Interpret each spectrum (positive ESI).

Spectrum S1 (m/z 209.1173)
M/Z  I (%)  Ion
81.0701  35.32  C6H9+
95.0855  26.46  C7H11+
106.0415  21.22  C7H6O+•
107.0854  29.35  C8H11+
121.0647  68.62  C8H9O+
121.1015  22.98  C9H13+
125.0597  25.30  C7H9O2+
149.0594  80.31  C9H9O2+
191.1065  32.07  C12H15O2+
194.1091  100.00
-> Composition C12H17O3+; not identified further. Estimated probability 0.97. Elutes at 3.6 min.

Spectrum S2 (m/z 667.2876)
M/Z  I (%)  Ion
89.9160  4.10
145.0280  26.64  C9H5O2+
177.0546  100.00  C10H9O3+
181.0858  3.93
201.0551  4.54  C12H9O3+
209.0798  29.03
210.0877  3.99
265.1551  6.82  C14H21N2O3+
330.2712  3.78
532.7915  3.98
-> Best ion formula, uncertain: C35H43N2O11+. Estimated probability 0.75. Elutes at 3.7 min.

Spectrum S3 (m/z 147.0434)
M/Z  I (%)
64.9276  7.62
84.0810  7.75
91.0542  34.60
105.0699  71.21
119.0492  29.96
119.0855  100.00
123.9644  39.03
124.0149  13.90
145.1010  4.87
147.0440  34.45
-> Composition C9H7O2+; not identified further. Elutes at 3.7 min.

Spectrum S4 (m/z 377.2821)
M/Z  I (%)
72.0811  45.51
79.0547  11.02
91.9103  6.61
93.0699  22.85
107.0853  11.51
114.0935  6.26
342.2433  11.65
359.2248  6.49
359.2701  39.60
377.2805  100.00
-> Low-mass fragments fit 107.0853 C8H11+, 93.0699 C7H9+, 79.0547 C6H7+, 72.0811 C4H10N+. Elutes at 4.2 min.

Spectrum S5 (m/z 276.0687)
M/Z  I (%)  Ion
95.0856  66.50
105.0700  71.91  C8H9+
133.1017  61.18
147.1170  85.83
200.0285  100.00  C12H8OS+•
202.0319  71.79  C11H8NOS+
217.0322  83.50  C12H9O2S+
231.0475  90.68  C13H11O2S+
244.0414  99.37
276.0685  67.19  C14H14NO3S+ precursor
-> Best ion formula, uncertain: C14H14NO3S+. This scan alone may not settle the call. Estimated probability 0.89. Elutes at 4.2 min.

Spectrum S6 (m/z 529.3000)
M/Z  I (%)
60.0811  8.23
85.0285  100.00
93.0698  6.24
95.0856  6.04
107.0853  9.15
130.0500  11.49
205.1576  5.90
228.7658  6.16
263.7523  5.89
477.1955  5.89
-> Low-mass fragments fit 130.0500 C5H8NO3+, 107.0853 C8H11+, 95.0856 C7H11+, 93.0698 C7H9+, 85.0285 C4H5O2+, 60.0811 C3H10N+. Possible markers: 85.0285 (the acylcarnitine marker). Elutes at 4.7 min.

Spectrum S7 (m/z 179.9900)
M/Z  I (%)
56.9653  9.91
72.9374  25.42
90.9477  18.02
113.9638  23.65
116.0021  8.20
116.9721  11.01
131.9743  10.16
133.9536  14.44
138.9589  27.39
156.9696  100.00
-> Likely inorganic or metal-containing ion. Estimated probability 0.80. Elutes at 5.6 min.

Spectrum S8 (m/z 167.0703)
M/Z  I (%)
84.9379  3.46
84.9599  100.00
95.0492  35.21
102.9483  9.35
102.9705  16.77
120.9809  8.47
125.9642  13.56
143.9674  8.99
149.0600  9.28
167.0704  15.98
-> Composition C9H11O3+; not identified further. Much of the strong signal is not assigned to this ion. Elutes at 5.6 min.

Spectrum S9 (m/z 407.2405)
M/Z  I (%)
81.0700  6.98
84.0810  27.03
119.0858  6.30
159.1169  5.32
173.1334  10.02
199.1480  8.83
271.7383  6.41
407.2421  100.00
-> Low-mass fragments fit 159.1169 C12H15+, 119.0858 C9H11+, 84.0810 C5H10N+, 81.0700 C6H9+. Possible markers: 84.0810 (lysine or pipecolate immonium). Elutes at 5.6 min.

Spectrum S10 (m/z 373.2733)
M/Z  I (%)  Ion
85.0285  100.00  C4H5O2+
86.0318  4.86
114.9493  4.90
149.0963  72.27  C10H13O+
167.1071  5.47  C10H15O2+
189.1273  11.61  C13H17O+
222.1116  5.20
236.8060  5.44
253.0228  4.92
362.7563  5.24
-> Best ion formula, uncertain: C24H37O3+. Estimated probability 0.82. Elutes at 6.0 min.
Chance of each structure for C24H36O3 [M+H]+: C=C(CO)C(=O)OCCCc1ccc2c(c1)CCC(CCCCCCC)C2, p=0.10 | C=C(CO)C(=O)OCCCC1CCC(c2ccc(CCCCC)cc2)CC1, p=0.04 | something else, p=0.86

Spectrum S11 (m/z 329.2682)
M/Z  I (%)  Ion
67.0546  35.16  C5H7+
81.0700  66.70  C6H9+
95.0856  93.36  C7H11+
109.1013  58.30  C8H13+
121.1013  33.59  C9H13+
123.1168  35.52  C9H15+
135.1170  24.83  C10H15+
137.1324  15.31  C10H17+
261.2216  33.54  C18H29O+
279.2309  100.00
-> Ion C19H37O4+, likely [M+H]+ of C19H36O4; structure open. Estimated probability 0.85. Elutes at 6.2 min.

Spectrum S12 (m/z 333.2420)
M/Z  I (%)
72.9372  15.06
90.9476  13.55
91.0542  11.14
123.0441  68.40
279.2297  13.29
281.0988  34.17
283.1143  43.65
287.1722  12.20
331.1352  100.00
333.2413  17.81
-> Best ion formula, uncertain: C21H33O3+. This scan alone may not settle the call. Elutes at 6.3 min.

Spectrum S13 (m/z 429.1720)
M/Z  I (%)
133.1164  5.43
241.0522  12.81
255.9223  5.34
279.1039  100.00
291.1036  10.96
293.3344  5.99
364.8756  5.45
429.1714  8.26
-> Formula candidates: C25H22FN4O2+ (score 0.09, explains 64%); C27H26ClN2O+ (score 0.09, explains 64%). Elutes at 6.5 min.

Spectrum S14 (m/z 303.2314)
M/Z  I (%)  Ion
81.0700  26.98  C6H9+
93.0699  9.01  C7H9+
105.0700  7.37  C8H9+
119.0853  12.15  C9H11+
121.1016  9.39  C9H13+
149.0982  7.34
175.1485  7.82  C13H19+
180.1019  7.51
256.8834  16.08
303.2308  100.00  C20H31O2+ precursor
-> Ion C20H31O2+, likely [M+H]+ of C20H30O2; structure open. Estimated probability 0.76. Elutes at 7.5 min.
Chance of each structure for C20H30O2 [M+H]+: Metenolone, CC1=CC(=O)CC2CCC3C4CCC(O)C4(C)CCC3C12C, p=0.17 | C#CC1(O)CCC2C3CCC4CC(O)CCC4C3CCC21C, p=0.05 | something else, p=0.78

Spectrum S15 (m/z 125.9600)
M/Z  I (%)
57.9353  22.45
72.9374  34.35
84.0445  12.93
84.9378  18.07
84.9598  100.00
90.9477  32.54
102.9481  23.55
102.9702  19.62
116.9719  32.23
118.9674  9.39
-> Likely inorganic or metal-containing ion. Estimated probability 0.80. Elutes at 7.7 min.

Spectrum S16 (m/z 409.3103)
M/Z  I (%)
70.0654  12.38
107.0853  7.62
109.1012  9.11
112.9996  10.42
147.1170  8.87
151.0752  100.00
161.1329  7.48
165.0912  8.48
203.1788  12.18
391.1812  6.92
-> Low-mass fragments fit 165.0912 C10H13O2+, 161.1329 C12H17+, 147.1170 C11H15+, 109.1012 C8H13+, 107.0853 C8H11+, 70.0654 C4H8N+. Elutes at 7.7 min.

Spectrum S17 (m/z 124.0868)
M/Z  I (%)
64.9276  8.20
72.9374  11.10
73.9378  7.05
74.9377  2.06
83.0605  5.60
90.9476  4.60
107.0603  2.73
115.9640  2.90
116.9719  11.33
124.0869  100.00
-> Best ion formula, uncertain: C6H10N3+. Elutes at 7.8 min.

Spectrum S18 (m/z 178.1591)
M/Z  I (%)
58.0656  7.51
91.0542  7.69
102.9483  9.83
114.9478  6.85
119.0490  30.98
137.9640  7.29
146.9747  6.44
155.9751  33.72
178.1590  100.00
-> Best ion formula, uncertain: C12H20N+. Another ion of the same compound would help confirm this. Elutes at 9.1 min.

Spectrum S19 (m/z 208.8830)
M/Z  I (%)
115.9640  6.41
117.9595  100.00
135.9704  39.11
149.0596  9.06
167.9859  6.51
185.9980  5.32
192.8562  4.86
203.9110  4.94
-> Likely inorganic or metal-containing ion. Estimated probability 0.80. Elutes at 11.9 min.

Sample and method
Organism: Mus musculus
Instrument: Q Exactive
Study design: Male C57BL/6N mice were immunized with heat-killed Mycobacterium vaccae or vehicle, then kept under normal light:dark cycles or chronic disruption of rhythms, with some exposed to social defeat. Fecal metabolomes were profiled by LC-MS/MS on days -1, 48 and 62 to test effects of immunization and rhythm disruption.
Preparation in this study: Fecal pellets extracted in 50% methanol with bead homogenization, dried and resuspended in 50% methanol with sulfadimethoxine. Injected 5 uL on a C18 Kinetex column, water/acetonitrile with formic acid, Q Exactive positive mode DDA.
Run details: treatment: heat-killed Mycobacterium vaccae immunization (vs vehicle); method: C18 reverse phase, positive mode, Q Exactive; setting: chronic disruption of rhythms; latitude and longitude as deposited: 40.10 N, 107.25 W; time: day -1; material: feces; social defeat: SD; strain: C57BL/6N
Project: ONR Primary - Stool
Tags: GNPS, stool, sleep, metabolomics
